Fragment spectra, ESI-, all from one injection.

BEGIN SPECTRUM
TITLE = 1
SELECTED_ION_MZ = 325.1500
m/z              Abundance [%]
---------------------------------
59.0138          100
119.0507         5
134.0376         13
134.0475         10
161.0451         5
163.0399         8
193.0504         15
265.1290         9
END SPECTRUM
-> Tentative composition C13H25O9-. Estimated probability 0.81. CE 27.5.
Annotated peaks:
  265.1290 C11H21O7-
  193.0504 C10H9O4-
  163.0399 C9H7O3-
  161.0451 C6H9O5-
  134.0376 C8H6O2-•
  119.0507 C8H7O-
  59.0138 C2H3O2-

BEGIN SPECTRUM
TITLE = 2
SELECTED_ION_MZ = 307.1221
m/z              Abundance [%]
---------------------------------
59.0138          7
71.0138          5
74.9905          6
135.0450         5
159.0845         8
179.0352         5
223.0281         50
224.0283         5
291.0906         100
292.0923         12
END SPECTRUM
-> Tentative formulas, best first: C13H23O6S- 0.66; C16H20ClN2O2- 0.34. If right, neutral C13H24O6S, [M-H]-. If C13H23O6S-: assigned ions: 291.0906 C12H19O6S-, 223.0281 C7H11O6S-, 159.0845 C8H15OS-, 135.0450 C8H7O2-, 74.9905 C2H3OS-, 71.0138 C3H3O2-, 59.0138 C2H3O2-. CE 27.5.

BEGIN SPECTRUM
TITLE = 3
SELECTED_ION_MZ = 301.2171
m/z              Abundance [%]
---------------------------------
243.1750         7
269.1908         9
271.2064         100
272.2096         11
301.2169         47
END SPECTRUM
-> Ion formula C20H29O2-; adduct and structure open. CE 27.5.

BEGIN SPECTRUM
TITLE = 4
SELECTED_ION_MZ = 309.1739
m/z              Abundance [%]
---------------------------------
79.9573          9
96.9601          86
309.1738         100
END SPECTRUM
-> [M-H]- of C14H30O5S; probably C12-ae1s (tentative), CCCCCCCCCCCCOCCOS(=O)(=O)O or a near isomer. Likely class: Organic sulfuric acids and derivatives. Estimated probability 0.81. CE 27.5.
Candidates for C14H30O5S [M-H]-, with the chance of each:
  81% C12-ae1s (tentative), CCCCCCCCCCCCOCCOS(=O)(=O)O
  19% not listed
Annotated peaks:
  309.1738 C14H29O5S- (precursor)
  96.9601 HO4S-

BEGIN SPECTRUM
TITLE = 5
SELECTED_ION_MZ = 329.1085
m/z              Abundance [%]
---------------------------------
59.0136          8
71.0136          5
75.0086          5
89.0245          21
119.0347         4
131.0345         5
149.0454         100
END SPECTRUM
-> Mass differences fit C6H12O6 to 149.0454. Low-mass fragments fit 89.0245 C3H5O3-, 75.0086 C2H3O3-, 71.0136 C3H3O2-, 59.0136 C2H3O2-. Commonly read as 89.0245 (lactate), though other structures fit. CE 27.5.

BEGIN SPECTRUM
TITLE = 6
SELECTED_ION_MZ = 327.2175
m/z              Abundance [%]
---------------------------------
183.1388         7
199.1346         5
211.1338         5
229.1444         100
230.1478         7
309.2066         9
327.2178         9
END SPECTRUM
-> Ion C18H31O5-, likely [M-H]- of C18H32O5; structure open. Likely class: Fatty Acyls. Estimated probability 0.99. CE 27.5.
Annotated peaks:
  327.2178 C18H31O5- (precursor)
  229.1444 C12H21O4-
  211.1338 C12H19O3-
  199.1346 C11H19O3-
  183.1388 C11H19O2-

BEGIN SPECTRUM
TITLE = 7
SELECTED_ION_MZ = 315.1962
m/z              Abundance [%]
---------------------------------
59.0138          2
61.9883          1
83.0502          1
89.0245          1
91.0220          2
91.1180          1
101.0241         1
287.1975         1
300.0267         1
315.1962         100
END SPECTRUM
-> Low-mass fragments fit 101.0241 C4H5O3-, 89.0245 C3H5O3-, 83.0502 C5H7O-, 59.0138 C2H3O2-. Commonly read as 89.0245 (lactate), though other structures fit. CE 27.5.

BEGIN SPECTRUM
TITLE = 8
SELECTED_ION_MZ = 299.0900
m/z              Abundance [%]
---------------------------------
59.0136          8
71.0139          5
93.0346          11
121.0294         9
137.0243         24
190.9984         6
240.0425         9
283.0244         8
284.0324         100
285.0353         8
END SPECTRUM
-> Low-mass fragments fit 137.0243 C7H5O3-, 121.0294 C7H5O2-, 93.0346 C6H5O-, 71.0139 C3H3O2-, 59.0136 C2H3O2-. Commonly read as 137.0243 (hydroxybenzoate), though other structures fit. CE 27.5.

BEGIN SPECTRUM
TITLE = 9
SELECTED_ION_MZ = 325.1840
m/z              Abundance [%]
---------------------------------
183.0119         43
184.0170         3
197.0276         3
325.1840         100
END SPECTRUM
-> Tentatively 4-dodecan-6-ylbenzenesulfonic acid, CCCCCCC(CCCCC)c1ccc(S(=O)(=O)O)cc1 or a related isomer (C18H30O3S, [M-H]-). Likely class: Benzene and substituted derivatives. Estimated probability 0.52. CE 27.5.
Candidates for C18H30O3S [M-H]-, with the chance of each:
  30% 4-dodecan-3-ylbenzenesulfonic acid, CCCCCCCCCC(CC)c1ccc(S(=O)(=O)O)cc1
  9% 4-dodecan-2-ylbenzenesulfonic acid, CCCCCCCCCCC(C)c1ccc(S(=O)(=O)O)cc1
  3% 4-dodecan-6-ylbenzenesulfonic acid, CCCCCCC(CCCCC)c1ccc(S(=O)(=O)O)cc1
  3% 4-(4,6,8-trimethylnonan-3-yl)benzenesulfonic acid, CCC(c1ccc(S(=O)(=O)O)cc1)C(C)CC(C)CC(C)C
  55% not listed
Annotated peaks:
  325.1840 C18H29O3S- (precursor)
  197.0276 C9H9O3S-
  183.0119 C8H7O3S-

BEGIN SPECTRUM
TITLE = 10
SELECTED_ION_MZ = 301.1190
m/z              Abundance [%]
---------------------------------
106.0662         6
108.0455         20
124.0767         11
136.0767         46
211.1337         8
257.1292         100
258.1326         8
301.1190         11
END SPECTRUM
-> Tentative composition C16H17N2O4-. Estimated probability 0.51. CE 27.5.
Annotated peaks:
  301.1190 C16H17N2O4- (precursor)
  257.1292 C15H17N2O2-
  136.0767 C8H10NO-
  124.0767 C7H10NO-
  108.0455 C6H6NO-
  106.0662 C7H8N-

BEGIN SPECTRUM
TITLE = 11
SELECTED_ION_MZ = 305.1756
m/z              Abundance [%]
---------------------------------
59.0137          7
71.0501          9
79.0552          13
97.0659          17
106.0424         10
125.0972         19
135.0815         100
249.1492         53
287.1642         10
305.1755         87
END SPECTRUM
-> A weak lead: FA 18:5;O2, C18H26O4, [M-H]-. Estimated probability 0.51. CE 27.5.
Annotated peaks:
  305.1755 C18H25O4- (precursor)
  249.1492 C15H21O3-
  135.0815 C9H11O-
  125.0972 C8H13O-
  106.0424 C7H6O-•
  97.0659 C6H9O-
  79.0552 C6H7-
  71.0501 C4H7O-
  59.0137 C2H3O2-

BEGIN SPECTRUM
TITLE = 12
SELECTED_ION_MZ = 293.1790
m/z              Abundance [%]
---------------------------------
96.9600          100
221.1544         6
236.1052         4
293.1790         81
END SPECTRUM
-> Tentatively Myristyl sulfate, CCCCCCCCCCCCCCOS(=O)(=O)O or a related isomer (C14H30O4S, [M-H]-). Likely class: Organic sulfuric acids and derivatives. Estimated probability 0.51. CE 27.5.
Candidates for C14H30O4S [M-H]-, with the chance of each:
  51% Myristyl sulfate, CCCCCCCCCCCCCCOS(=O)(=O)O
  11% sodium-tetradecyl-sulfate, CCCCC(CC)CCC(CC(C)C)OS(=O)(=O)O
  38% not listed
Annotated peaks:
  293.1790 C14H29O4S- (precursor)
  221.1544 C14H21O2-
  96.9600 HO4S-

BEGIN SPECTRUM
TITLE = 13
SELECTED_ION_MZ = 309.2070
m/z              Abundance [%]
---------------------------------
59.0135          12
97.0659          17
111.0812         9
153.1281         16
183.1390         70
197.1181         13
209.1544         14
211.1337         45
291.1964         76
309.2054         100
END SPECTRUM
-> Mass differences fit H2O to 291.1964. Low-mass fragments fit 97.0659 C6H9O-, 59.0135 C2H3O2-. CE 27.5.

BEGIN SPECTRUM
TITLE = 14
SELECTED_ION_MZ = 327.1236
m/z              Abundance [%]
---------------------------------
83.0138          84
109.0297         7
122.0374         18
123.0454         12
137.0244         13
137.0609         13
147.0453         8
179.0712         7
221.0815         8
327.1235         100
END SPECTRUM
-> Ion C19H19O5-, likely [M-H]- of C19H20O5; structure open. Likely class: Furanoid lignans. Estimated probability 0.99. CE 27.5.
Candidates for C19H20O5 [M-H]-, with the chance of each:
  7% COc1ccc(CC2COC(=O)C2Cc2ccc(O)cc2)cc1O (in silico)
  4% COc1cc(CC2COC(=O)C2Cc2ccc(O)cc2)ccc1O
  89% not listed
Annotated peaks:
  327.1235 C19H19O5- (precursor)
  221.0815 C12H13O4-
  179.0712 C10H11O3-
  147.0453 C9H7O2-
  137.0609 C8H9O2-
  137.0244 C7H5O3-
  123.0454 C7H7O2-
  122.0374 C7H6O2-•
  109.0297 C6H5O2-
  83.0138 C4H3O2-

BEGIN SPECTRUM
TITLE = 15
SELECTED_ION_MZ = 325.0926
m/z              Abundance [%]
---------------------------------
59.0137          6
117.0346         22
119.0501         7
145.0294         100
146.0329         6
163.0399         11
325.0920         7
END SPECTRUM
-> Tentatively O=C(C=Cc1ccc(O)cc1)OC1C(O)OC(CO)C(O)C1O or a related isomer (C15H18O8, [M-H]-). Likely class: Cinnamic acids and derivatives. Estimated probability 0.52. CE 27.5.
Candidates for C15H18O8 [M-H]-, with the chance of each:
  22% O=C(C=Cc1ccc(O)cc1)OC1C(O)OC(CO)C(O)C1O
  3% O=C(C=Cc1ccc(O)cc1)OC1C(CO)OC(O)C(O)C1O
  75% not listed
Annotated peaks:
  325.0920 C15H17O8- (precursor)
  163.0399 C9H7O3-
  145.0294 C9H5O2-
  119.0501 C8H7O-
  117.0346 C8H5O-
  59.0137 C2H3O2-

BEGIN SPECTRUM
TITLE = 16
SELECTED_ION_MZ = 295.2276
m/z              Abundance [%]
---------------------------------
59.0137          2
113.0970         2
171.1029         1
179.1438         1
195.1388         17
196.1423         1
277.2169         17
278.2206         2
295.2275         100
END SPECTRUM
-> A weak lead: FA 18:2;O, C18H32O3, [M-H]-. Estimated probability 0.56. CE 27.5.
Annotated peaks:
  295.2275 C18H31O3- (precursor)
  277.2169 C18H29O2-
  195.1388 C12H19O2-
  179.1438 C12H19O-
  171.1029 C9H15O3-
  113.0970 C7H13O-
  59.0137 C2H3O2-

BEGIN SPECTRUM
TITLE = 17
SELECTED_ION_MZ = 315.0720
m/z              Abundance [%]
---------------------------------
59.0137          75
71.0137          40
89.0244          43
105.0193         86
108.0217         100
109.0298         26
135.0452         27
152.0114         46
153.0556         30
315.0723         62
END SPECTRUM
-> Tentatively gentisic acid 5-O-beta-glucoside, O=C(O)c1cc(OC2OC(CO)C(O)C(O)C2O)ccc1O or a related isomer (C13H16O9, [M-H]-). Estimated probability 0.55. CE 27.5.
Candidates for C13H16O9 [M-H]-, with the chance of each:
  6% 2,5-dihydroxybenzoic acid 2-O-glucoside, O=C(O)c1cc(O)ccc1OC1OC(CO)C(O)C(O)C1O
  6% gentisic acid 5-O-beta-glucoside, O=C(O)c1cc(OC2OC(CO)C(O)C(O)C2O)ccc1O
  88% not listed
Annotated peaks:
  315.0723 C13H15O9- (precursor)
  153.0556 C8H9O3-
  152.0114 C7H4O4-•
  135.0452 C8H7O2-
  109.0298 C6H5O2-
  108.0217 C6H4O2-•
  105.0193 C3H5O4-
  89.0244 C3H5O3-
  71.0137 C3H3O2-
  59.0137 C2H3O2-

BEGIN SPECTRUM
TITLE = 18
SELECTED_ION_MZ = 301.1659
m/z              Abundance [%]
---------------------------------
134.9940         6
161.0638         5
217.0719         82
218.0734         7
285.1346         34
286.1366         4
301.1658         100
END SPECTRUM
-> Tentative formulas, best first: C15H25O6- 0.87. If right, neutral C15H26O6, [M-H]-. If C15H25O6-: peaks explained: 285.1346 C14H21O6-, 217.0719 C9H13O6-, 134.9940 C3H3O6-. CE 27.5.

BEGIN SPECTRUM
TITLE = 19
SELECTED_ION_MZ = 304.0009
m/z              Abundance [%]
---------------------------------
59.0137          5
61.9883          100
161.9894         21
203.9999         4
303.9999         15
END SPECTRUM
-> Not annotated. CE 27.5.

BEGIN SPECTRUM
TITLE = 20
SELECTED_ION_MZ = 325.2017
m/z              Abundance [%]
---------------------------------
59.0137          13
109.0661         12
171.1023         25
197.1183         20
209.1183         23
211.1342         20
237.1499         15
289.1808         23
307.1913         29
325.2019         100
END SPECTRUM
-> A weak lead: FA 18:3;O3, C18H30O5, [M-H]-. Estimated probability 0.55. CE 27.5.
Annotated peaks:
  325.2019 C18H29O5- (precursor)
  307.1913 C18H27O4-
  289.1808 C18H25O3-
  237.1499 C14H21O3-
  211.1342 C12H19O3-
  209.1183 C12H17O3-
  197.1183 C11H17O3-
  171.1023 C9H15O3-
  109.0661 C7H9O-
  59.0137 C2H3O2-

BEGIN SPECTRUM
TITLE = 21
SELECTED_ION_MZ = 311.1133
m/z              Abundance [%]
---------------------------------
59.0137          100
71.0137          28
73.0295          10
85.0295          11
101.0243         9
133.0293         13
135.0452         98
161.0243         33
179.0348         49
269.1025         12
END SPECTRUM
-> Tentative composition C15H19O7-. Estimated probability 0.65. CE 27.5.
Annotated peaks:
  179.0348 C9H7O4-
  161.0243 C9H5O3-
  135.0452 C8H7O2-
  133.0293 C8H5O2-
  101.0243 C4H5O3-
  85.0295 C4H5O2-
  73.0295 C3H5O2-
  71.0137 C3H3O2-
  59.0137 C2H3O2-

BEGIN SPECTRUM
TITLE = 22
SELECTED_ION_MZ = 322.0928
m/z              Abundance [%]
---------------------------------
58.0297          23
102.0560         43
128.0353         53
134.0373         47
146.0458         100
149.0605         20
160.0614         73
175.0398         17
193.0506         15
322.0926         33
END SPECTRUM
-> [M-H]- of C15H17NO7; best candidate, uncertain: COc1cc(C=CC(=O)NC(CCC(=O)O)C(=O)O)ccc1O. Likely class: Carboxylic acids and derivatives. Estimated probability 0.60. CE 27.5.
Candidates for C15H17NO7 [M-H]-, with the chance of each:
  60% COc1cc(C=CC(=O)NC(CCC(=O)O)C(=O)O)ccc1O
  40% not listed
Annotated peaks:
  322.0926 C15H16NO7- (precursor)
  193.0506 C10H9O4-
  175.0398 C10H7O3-
  160.0614 C6H10NO4-
  149.0605 C9H9O2-
  146.0458 C5H8NO4-
  134.0373 C8H6O2-•
  128.0353 C5H6NO3-
  102.0560 C4H8NO2-
  58.0297 C2H4NO-

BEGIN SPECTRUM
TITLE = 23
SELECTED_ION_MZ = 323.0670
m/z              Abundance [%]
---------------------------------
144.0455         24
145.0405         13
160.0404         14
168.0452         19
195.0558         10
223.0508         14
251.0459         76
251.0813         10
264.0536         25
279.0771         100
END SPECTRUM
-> Ion C17H11N2O5-, likely [M-H]- of C17H12N2O5; structure open. Estimated probability 0.99. CE 27.5.
Annotated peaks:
  168.0452 C11H6NO-
  160.0404 C9H6NO2-
  145.0405 C8H5N2O-
  144.0455 C9H6NO-

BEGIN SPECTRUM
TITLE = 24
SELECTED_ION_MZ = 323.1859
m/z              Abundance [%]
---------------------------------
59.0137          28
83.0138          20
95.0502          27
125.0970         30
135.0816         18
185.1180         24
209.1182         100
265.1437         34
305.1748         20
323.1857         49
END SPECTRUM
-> A weak lead: FA 18:4;O3, C18H28O5, [M-H]-. Estimated probability 0.50. CE 27.5.
Annotated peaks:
  323.1857 C18H27O5- (precursor)
  209.1182 C12H17O3-
  185.1180 C10H17O3-
  135.0816 C9H11O-
  125.0970 C8H13O-
  95.0502 C6H7O-
  83.0138 C4H3O2-
  59.0137 C2H3O2-

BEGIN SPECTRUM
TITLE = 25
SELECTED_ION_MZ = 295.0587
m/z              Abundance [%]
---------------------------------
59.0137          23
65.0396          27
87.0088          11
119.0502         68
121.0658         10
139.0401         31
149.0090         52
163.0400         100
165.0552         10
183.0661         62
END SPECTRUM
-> Tentative formulas, best first: C10H16O8P- 0.84. If right, neutral C10H17O8P, [M-H]-. If C10H16O8P-: assigned ions: 183.0661 C9H11O4-, 165.0552 C9H9O3-, 163.0400 C9H7O3-, 139.0401 C7H7O3-, 121.0658 C8H9O-, 119.0502 C8H7O-, 87.0088 C3H3O3-, 65.0396 C5H5-, 59.0137 C2H3O2-. CE 27.5.

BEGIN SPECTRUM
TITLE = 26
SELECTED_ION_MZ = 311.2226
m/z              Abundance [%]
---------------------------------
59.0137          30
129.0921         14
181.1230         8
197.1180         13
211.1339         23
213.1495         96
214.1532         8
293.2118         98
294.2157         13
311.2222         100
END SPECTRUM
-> Ion formula C18H31O4-; adduct and structure open. Estimated probability 1.00. CE 27.5.
Annotated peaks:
  311.2222 C18H31O4- (precursor)
  213.1495 C12H21O3-
  211.1339 C12H19O3-
  197.1180 C11H17O3-
  181.1230 C11H17O2-
  129.0921 C7H13O2-
  59.0137 C2H3O2-

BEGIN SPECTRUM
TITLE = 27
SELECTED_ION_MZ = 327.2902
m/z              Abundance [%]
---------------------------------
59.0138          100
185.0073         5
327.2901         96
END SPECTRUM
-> Ion C20H39O3-, likely [M-H]- of C20H40O3; structure open. Estimated probability 0.81. CE 27.5.
Annotated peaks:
  327.2901 C20H39O3- (precursor)
  59.0138 C2H3O2-

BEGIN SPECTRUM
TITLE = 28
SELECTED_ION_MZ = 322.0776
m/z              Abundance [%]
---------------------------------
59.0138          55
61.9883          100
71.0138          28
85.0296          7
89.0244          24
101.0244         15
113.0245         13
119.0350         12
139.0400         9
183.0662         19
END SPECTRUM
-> Tentative formulas, best first: C11H16NO10- 0.87. If C11H16NO10-: fragments: 183.0662 C9H11O4-, 139.0400 C7H7O3-, 119.0350 C4H7O4-, 113.0245 C5H5O3-, 101.0244 C4H5O3-, 89.0244 C3H5O3-, 85.0296 C4H5O2-, 71.0138 C3H3O2-, 59.0138 C2H3O2-. CE 27.5.

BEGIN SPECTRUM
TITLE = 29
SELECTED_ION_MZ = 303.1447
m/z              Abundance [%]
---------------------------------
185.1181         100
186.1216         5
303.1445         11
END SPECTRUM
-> Tentative composition C14H23O7-. Estimated probability 0.86. CE 27.5.
Annotated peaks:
  303.1445 C14H23O7- (precursor)
  185.1181 C10H17O3-

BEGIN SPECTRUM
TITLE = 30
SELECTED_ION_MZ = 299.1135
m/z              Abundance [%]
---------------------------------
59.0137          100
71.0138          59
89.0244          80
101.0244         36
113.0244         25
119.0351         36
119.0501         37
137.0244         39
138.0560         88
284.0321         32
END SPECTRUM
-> [M-H]- of C14H20O7; probably Salidroside, OCC1OC(OCCc2ccc(O)cc2)C(O)C(O)C1O or a near isomer. Likely class: Organooxygen compounds. Estimated probability 0.72. CE 27.5.
Candidates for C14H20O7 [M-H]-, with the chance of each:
  34% Salidroside, OCC1OC(OCCc2ccc(O)cc2)C(O)C(O)C1O
  9% OCC1OC(OCCc2ccccc2O)C(O)C(O)C1O
  5% OCC1OC(OCCc2cccc(O)c2)C(O)C(O)C1O
  5% CC(OC1OC(CO)C(O)C(O)C1O)c1ccccc1O
  47% not listed
Annotated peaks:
  137.0244 C7H5O3-
  119.0501 C8H7O-
  119.0351 C4H7O4-
  113.0244 C5H5O3-
  101.0244 C4H5O3-
  89.0244 C3H5O3-
  71.0138 C3H3O2-
  59.0137 C2H3O2-

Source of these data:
Source given for the study: Forsythia viridissima
Instrument: Q Exactive
Dataset: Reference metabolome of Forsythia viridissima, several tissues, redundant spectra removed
